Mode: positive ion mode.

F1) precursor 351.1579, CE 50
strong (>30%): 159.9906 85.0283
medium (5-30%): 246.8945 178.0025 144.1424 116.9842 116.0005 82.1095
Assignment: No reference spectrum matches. Tentative formulas, best first: C14H27N2O6S+, score 0.26. Fragments with one fitting formula: 85.0283 C4H5O2+. The spectrum may be mixed. tR 11.0 min.

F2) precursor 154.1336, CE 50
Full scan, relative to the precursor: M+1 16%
strong (>30%): 154.1338 [precursor] 95.0603 [C5H7N2+ (loss of C3H9N)]
medium (5-30%): 135.5732 98.2413 91.6913 63.6712 60.4249 60.0808 [C3H10N+ (loss of C5H6N2)]
Assignment: Ion formula C8H16N3+; adduct and structure open. May be an in-source fragment. Estimated probability 1.00. tR 11.0 min.

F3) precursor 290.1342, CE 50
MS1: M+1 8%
strong (>30%): 77.6321 68.5209 58.0653 [C3H8N+]
Assignment: Tentatively Ophthalmic acid, CCC(N)C(=O)N(CC(=O)O)C(=O)CCC(N)C(=O)O or a related isomer (C11H19N3O6, [M+H]+). This scan alone may not settle the call. Estimated probability 0.61. tR 11.1 min.
Candidates for C11H19N3O6 [M+H]+, with the chance of each: Ophthalmic acid, CCC(N)C(=O)N(CC(=O)O)C(=O)CCC(N)C(=O)O, p=0.61; something else, p=0.39

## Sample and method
Mass spectrometer: Thermo Orbitrap Exploris 240
Sample: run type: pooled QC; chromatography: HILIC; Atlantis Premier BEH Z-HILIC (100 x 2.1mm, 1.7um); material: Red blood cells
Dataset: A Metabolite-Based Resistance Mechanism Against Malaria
